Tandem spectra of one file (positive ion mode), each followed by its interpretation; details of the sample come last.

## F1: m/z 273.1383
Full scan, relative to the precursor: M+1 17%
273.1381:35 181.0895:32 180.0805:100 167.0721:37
Best ion formula, uncertain: C19H17N2+. Estimated probability 0.74. tR 2.4 min. Energy setting: 50.
Fragment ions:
- m/z 167.0721 C12H9N+•
- m/z 180.0805 C13H10N+ loss of C6H7N
- m/z 273.1381 precursor

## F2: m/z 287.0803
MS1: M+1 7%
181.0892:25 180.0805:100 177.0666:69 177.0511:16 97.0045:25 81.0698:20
Best ion formula, uncertain: C9H21O6P2+. tR 2.4 min. Energy setting: 50.

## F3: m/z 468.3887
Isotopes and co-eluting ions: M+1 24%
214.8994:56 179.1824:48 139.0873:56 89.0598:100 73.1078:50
Best ion formula, uncertain: C24H54NO7+. A better scan would help confirm this. Much of the strong signal is not assigned to this ion. tR 2.4 min. Energy setting: 50.

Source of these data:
Acquired on: Thermo Orbitrap Exploris 240
Run type: blank
Study: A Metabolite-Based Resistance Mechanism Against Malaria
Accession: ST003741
